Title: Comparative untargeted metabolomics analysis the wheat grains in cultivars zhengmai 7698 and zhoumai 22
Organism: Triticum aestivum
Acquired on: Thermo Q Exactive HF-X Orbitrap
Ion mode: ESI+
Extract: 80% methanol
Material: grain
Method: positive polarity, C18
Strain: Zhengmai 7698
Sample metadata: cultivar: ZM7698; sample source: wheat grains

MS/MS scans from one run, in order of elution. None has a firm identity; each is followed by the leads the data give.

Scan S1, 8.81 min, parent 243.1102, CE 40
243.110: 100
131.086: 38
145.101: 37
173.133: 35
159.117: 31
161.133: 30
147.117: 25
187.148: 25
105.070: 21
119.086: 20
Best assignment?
Fragments with one fitting formula: 147.117 C11H15+, 145.101 C11H13+, 131.086 C10H11+, 119.086 C9H11+, 105.070 C8H9+. The spectrum may be mixed.

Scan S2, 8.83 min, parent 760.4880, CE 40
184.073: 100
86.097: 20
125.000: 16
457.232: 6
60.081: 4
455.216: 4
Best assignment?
Ion formula probably C41H72NNaO8P+. This scan alone may not settle the call. Estimated probability 0.85. The spectrum may be mixed.
Peak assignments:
- m/z 457.232 C21H39NaO7P+
- m/z 86.097 C5H12N+

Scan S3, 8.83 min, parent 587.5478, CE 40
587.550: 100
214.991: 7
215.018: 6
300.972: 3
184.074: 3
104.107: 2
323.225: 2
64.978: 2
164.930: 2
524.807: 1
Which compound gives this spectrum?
Fragments with one fitting formula: 104.107 C5H14NO+. Often a marker: 104.107 (choline); isomers are possible.

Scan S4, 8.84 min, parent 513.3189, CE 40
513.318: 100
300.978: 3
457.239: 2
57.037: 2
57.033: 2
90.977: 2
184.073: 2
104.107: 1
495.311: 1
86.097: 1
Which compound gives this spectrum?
Neutral losses: H2O to 495.311. Fragments with one fitting formula: 104.107 C5H14NO+, 86.097 C5H12N+, 57.033 C3H5O+. Often a marker: 104.107 (choline); isomers are possible.

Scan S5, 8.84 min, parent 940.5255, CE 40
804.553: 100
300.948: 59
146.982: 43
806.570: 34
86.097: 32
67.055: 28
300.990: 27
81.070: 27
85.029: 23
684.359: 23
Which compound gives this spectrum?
Fragments with one fitting formula: 86.097 C5H12N+, 85.029 C4H5O2+, 81.070 C6H9+, 67.055 C5H7+. Often a marker: 86.097 (leucine or isoleucine immonium); isomers are possible.

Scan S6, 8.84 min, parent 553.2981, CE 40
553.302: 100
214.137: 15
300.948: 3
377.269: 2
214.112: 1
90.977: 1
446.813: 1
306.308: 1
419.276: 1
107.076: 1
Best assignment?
Ranked ion formulas (unconfirmed): C27H46N4O4PS+, score 0.36. Neutral losses: C6H8O6 to 377.269.

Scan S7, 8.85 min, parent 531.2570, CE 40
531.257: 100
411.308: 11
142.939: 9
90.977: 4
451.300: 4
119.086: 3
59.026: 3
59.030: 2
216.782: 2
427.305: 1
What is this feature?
Neutral losses: SO3 to 451.300. Fragments with one fitting formula: 119.086 C9H11+.

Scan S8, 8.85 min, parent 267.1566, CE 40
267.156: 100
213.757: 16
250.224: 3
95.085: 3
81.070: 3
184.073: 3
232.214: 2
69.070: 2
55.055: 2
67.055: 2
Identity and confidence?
Fragments with one fitting formula: 95.085 C7H11+, 81.070 C6H9+, 69.070 C5H9+, 67.055 C5H7+, 55.055 C4H7+.

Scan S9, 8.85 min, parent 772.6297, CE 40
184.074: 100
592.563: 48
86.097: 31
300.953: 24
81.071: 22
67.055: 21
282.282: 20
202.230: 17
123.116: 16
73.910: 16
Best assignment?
Fragments with one fitting formula: 86.097 C5H12N+, 81.071 C6H9+, 67.055 C5H7+.

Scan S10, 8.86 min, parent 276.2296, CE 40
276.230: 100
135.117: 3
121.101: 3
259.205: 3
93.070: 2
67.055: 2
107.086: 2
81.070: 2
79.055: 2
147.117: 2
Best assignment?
Tentatively the lipid FA 16:1 amide (C16H31NO, [M+Na]+). This ion alone may not settle the call. Estimated probability 0.70.
Peak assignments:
- m/z 276.230 C16H31NNaO+ (precursor)
- m/z 147.117 C11H15+ (loss of C5H16NNaO)
- m/z 135.117 C10H15+ (loss of C6H16NNaO)
- m/z 121.101 C9H13+ (loss of C7H18NNaO)
- m/z 107.086 C8H11+ (loss of C8H20NNaO)
- m/z 93.070 C7H9+ (loss of C9H22NNaO)
- m/z 81.070 C6H9+ (loss of C10H22NNaO)
- m/z 79.055 C6H7+ (loss of C10H24NNaO)
- m/z 67.055 C5H7+

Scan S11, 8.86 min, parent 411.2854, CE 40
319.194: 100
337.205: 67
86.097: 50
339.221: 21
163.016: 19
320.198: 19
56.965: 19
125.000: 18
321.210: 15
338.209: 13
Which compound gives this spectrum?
Ranked ion formulas (unconfirmed): C22H39N2O5+, score 0.11. Fragments with one fitting formula: 86.097 C5H12N+. The spectrum may be mixed.

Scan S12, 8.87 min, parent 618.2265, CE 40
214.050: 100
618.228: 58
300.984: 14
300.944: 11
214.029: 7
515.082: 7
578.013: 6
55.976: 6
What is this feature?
Ranked ion formulas (unconfirmed): C22H41N3O15P+, score 0.10.

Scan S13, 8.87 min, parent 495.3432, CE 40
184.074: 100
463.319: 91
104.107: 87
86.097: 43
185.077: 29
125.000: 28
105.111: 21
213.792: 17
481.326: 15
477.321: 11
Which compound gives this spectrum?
Neutral losses: CH4O to 463.319. Fragments with one fitting formula: 104.107 C5H14NO+, 86.097 C5H12N+. Often a marker: 104.107 (choline); isomers are possible. The spectrum may be mixed.

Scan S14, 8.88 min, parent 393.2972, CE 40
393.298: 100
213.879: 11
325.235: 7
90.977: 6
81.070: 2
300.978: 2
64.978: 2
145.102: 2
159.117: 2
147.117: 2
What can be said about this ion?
Ion formula probably C22H42NaO4+. This spectrum alone may not be enough to confirm it. Estimated probability 0.66.
Peak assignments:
- m/z 393.298 C22H42NaO4+ (precursor)
- m/z 325.235 C17H34NaO4+ (loss of C5H8)
- m/z 159.117 C12H15+
- m/z 147.117 C11H15+
- m/z 145.102 C11H13+
- m/z 81.070 C6H9+
Chance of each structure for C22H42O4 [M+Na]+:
- Dioctyl adipate, CCCCCCCCOC(=O)CCCCC(=O)OCCCCCCCC (14%)
- Di(2-ethylhexyl) adipate, CCCCC(CC)COC(=O)CCCCC(=O)OCC(CC)CCCC (4%)
- other (82%)

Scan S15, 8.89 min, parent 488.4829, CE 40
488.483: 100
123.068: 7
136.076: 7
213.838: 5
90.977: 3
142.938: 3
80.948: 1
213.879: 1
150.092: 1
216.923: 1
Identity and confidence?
Ion formula probably C33H62NO+.
